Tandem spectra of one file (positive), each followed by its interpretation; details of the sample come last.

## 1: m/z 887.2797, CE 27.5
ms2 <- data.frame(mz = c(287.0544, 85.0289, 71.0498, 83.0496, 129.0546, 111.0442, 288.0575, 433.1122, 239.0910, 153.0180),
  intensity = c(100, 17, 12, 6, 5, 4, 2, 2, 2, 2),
  label = c("C15H11O6+", "C4H5O2+", "C4H7O+", "C5H7O+", "C6H9O3+", "C6H7O2+", NA, NA, NA, NA))
What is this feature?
[M+H]+ of C39H50O23; a weak lead is Astrasikokioside I, CC1OC(OCC2OC(Oc3c(-c4ccc(O)cc4)oc4cc(OC5OC(C)C(O)C(O)C5O)cc(O)c4c3=O)C(OC3OC(C)C(O)C(O)C3O)C(O)C2O)C(O)C(O)C1O or something close to it. Class: Flavonoids. Confidence 0.53.
Candidates for C39H50O23 [M+H]+, with the chance of each: Astrasikokioside I, CC1OC(OCC2OC(Oc3c(-c4ccc(O)cc4)oc4cc(OC5OC(C)C(O)C(O)C5O)cc(O)c4c3=O)C(OC3OC(C)C(O)C(O)C3O)C(O)C2O)C(O)C(O)C1O, p=0.27; Kaempferol 3-isorhamninoside-7-rhamnoside, CC1OC(Oc2cc(O)c3c(=O)c(OC4OC(COC5OC(C)C(OC6OC(C)C(O)C(O)C6O)C(O)C5O)C(O)C(O)C4O)c(-c4ccc(O)cc4)oc3c2)C(O)C(O)C1O, p=0.07; CC1OC(Oc2cc(O)c3c(=O)c(OC4OC(COC5OC(C)C(O)C(O)C5OC5OC(C)C(O)C(O)C5O)C(O)C(O)C4O)c(-c4ccc(O)cc4)oc3c2)C(O)C(O)C1O, p=0.04; something else, p=0.62

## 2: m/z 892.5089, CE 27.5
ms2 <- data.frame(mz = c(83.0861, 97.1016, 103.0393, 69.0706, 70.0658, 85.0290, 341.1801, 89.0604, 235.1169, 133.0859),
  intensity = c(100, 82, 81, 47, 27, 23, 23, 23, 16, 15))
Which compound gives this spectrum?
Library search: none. No confident formula. Fragments with one fitting formula: 133.0859 C6H13O3+, 103.0393 C4H7O3+, 97.1016 C7H13+, 89.0604 C4H9O2+, 85.0290 C4H5O2+, 83.0861 C6H11+. Often a marker: 133.0859 (polyethylene glycol unit), 89.0604 (polyethylene glycol unit); isomers are possible.

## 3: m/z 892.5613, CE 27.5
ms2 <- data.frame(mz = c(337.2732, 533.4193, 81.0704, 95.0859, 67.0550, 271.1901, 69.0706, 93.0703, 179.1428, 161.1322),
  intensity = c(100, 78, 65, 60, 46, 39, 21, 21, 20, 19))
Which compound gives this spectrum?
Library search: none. No confident formula. Fragments with one fitting formula: 161.1322 C12H17+, 95.0859 C7H11+, 93.0703 C7H9+, 81.0704 C6H9+.

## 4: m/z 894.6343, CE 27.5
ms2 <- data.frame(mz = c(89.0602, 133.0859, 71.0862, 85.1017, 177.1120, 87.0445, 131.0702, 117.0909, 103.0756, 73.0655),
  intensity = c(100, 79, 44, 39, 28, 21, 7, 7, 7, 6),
  label = c("C4H9O2+", "C6H13O3+", "C5H11+", "C6H13+", "C8H17O4+", "C4H7O2+", "C6H11O3+", "C6H13O2+", "C5H11O2+", "C4H9O+"))
What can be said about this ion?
[M+NH4]+ of C43H88O17; a weak lead is CCCCCCCCCCCOCCOCCOCCOCCOCCOCCOCCOCCOCCOCCOCCOCCOCCOCCOCCOCCO or something close to it. Class: Organooxygen compounds. Confidence 0.68.
Candidates for C43H88O17 [M+NH4]+, with the chance of each: CCCCCCCCCCCOCCOCCOCCOCCOCCOCCOCCOCCOCCOCCOCCOCCOCCOCCOCCOCCO, p=0.68; something else, p=0.32

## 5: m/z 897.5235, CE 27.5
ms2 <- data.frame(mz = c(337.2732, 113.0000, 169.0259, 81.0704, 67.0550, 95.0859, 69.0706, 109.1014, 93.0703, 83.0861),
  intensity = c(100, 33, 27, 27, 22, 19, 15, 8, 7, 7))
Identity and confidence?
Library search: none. No confident formula. Fragments with one fitting formula: 109.1014 C8H13+, 95.0859 C7H11+, 93.0703 C7H9+, 83.0861 C6H11+, 81.0704 C6H9+.

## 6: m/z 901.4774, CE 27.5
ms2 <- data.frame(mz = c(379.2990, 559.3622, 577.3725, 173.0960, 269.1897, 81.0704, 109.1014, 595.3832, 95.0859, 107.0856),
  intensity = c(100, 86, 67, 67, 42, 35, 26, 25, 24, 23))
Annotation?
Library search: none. No confident formula. Neutral losses: C12H20O10 to 577.3725. Fragments with one fitting formula: 109.1014 C8H13+, 107.0856 C8H11+, 95.0859 C7H11+, 81.0704 C6H9+.

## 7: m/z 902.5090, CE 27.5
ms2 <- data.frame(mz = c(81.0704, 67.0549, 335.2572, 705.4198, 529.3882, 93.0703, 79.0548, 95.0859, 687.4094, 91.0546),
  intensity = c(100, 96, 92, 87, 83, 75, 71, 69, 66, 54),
  label = c("C6H9+", "C5H7+", NA, "C39H61O11+", "C33H53O5+", "C7H9+", "C6H7+", "C7H11+", NA, "C7H7+"))
Which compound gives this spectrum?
Ion C45H76NO17+, likely [M+NH4]+ of C45H72O17; structure open. Confidence 0.85.

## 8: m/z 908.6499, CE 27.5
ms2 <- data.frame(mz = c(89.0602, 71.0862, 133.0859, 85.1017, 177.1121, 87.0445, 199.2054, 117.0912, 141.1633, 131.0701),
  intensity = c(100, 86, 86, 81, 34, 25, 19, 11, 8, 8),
  label = c("C4H9O2+", "C5H11+", "C6H13O3+", "C6H13+", "C8H17O4+", "C4H7O2+", "C13H27O+", "C6H13O2+", "C10H21+", "C6H11O3+"))
What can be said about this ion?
[M+NH4]+ of C44H90O17; a weak lead is CCCCCCCCCCCCOCCOCCOCCOCCOCCOCCOCCOCCOCCOCCOCCOCCOCCOCCOCCOCCO or something close to it. Confidence 0.51.
Candidates for C44H90O17 [M+NH4]+, with the chance of each: CCCCCCCCCCCCOCCOCCOCCOCCOCCOCCOCCOCCOCCOCCOCCOCCOCCOCCOCCOCCO, p=0.25; something else, p=0.75

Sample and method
Species named by the depositors: Polygonatum cyrtonema
MS platform: Q Exactive
Dataset: Reference metabolome of Polygonatum cyrtonema, several tissues, redundant spectra removed
